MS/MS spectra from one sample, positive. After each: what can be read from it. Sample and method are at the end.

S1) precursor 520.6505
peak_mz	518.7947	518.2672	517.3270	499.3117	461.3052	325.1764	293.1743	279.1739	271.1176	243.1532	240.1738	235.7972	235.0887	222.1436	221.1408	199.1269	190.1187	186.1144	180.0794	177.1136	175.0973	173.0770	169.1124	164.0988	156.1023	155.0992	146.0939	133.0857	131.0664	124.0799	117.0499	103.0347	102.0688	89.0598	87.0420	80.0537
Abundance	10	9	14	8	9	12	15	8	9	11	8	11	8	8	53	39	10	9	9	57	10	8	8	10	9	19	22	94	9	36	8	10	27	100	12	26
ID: Small ions: 89.0598 C4H9O2+. Possible markers: 89.0598 (polyethylene glycol unit). No formula scored well. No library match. tR 3.7 min.

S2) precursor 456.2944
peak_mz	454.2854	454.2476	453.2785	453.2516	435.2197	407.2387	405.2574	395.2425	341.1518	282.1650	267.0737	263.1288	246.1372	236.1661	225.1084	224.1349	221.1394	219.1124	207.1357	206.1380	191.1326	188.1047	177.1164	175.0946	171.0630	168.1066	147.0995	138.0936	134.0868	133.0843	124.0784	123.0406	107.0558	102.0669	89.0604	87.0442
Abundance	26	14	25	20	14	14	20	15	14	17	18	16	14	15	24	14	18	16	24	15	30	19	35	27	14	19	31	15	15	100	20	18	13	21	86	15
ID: Ion formula probably C24H42NO7+. This scan alone may not settle the call. Much of the strong signal is not assigned to this ion. tR 3.7 min.

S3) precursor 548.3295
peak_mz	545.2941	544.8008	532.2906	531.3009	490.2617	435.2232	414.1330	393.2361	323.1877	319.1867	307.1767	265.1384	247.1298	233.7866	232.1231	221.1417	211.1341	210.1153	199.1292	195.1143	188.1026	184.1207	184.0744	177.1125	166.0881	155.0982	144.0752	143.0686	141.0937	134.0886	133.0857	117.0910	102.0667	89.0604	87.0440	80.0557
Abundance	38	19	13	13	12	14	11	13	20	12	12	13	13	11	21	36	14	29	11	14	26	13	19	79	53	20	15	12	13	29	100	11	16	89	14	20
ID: Precursor loses NH3 to 531.3009. Small ions: 117.0910 C6H13O2+, 87.0440 C4H7O2+. No formula scored well. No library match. tR 3.7 min.

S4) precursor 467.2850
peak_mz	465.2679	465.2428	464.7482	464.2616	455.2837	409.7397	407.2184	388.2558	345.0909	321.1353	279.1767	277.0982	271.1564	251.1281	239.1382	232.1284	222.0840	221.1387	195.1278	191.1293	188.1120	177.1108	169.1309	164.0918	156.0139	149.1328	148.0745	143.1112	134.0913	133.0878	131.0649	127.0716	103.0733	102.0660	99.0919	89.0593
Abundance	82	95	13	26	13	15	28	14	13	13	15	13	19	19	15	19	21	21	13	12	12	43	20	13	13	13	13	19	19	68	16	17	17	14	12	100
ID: Ion formula probably C22H43O10+. This scan alone may not settle the call. tR 3.7 min.

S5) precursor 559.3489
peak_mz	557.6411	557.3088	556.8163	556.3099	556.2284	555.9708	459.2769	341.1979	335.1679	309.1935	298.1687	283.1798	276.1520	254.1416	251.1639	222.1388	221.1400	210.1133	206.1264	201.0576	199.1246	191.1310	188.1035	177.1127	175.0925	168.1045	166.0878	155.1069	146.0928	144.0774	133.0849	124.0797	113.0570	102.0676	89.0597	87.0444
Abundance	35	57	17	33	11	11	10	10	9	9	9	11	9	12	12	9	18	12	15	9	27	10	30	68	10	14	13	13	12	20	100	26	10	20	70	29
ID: Ion formula probably C29H51O10+. This scan alone may not settle the call. Confidence 0.74. tR 3.7 min.
Peak assignments: m/z 335.1679 C15H27O8+; m/z 251.1639 C15H23O3+; m/z 155.1069 C9H15O2+; m/z 89.0597 C4H9O2+; m/z 87.0444 C4H7O2+

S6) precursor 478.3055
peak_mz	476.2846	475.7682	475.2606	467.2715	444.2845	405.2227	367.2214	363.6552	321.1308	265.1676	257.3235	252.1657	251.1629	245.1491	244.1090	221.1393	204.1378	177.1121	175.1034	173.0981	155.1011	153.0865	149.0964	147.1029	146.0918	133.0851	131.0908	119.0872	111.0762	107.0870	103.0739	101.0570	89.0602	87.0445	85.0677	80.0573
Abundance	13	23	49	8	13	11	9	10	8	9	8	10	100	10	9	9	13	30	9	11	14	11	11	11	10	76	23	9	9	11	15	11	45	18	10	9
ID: Small ions: 149.0964 C10H13O+, 146.0918 C5H12N3O2+, 89.0602 C4H9O2+, 87.0445 C4H7O2+. Possible markers: 89.0602 (polyethylene glycol unit). No formula scored well. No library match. tR 3.7 min.

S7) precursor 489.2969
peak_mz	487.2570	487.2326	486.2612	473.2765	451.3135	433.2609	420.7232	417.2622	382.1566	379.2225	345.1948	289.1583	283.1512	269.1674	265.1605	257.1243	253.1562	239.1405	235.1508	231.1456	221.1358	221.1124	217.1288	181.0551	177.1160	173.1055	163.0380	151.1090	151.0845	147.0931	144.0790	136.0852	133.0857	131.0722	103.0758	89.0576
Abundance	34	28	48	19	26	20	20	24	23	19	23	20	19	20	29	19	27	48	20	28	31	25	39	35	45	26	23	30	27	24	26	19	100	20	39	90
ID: Small ions: 103.0758 C5H11O2+. No formula scored well. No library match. tR 3.7 min.

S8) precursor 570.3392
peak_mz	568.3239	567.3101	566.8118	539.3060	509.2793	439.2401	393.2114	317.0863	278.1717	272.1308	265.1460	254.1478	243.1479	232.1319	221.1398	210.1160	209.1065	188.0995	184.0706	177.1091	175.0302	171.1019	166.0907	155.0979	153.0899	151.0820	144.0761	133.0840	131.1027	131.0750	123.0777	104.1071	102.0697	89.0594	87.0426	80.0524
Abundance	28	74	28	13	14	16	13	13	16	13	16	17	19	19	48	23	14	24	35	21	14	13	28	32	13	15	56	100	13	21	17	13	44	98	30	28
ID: Small ions: 171.1019 C9H15O3+, 144.0761 C5H10N3O2+, 104.1071 C5H14NO+, 89.0594 C4H9O2+. Possible markers: 89.0594 (polyethylene glycol unit). No formula scored well. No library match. tR 3.7 min.
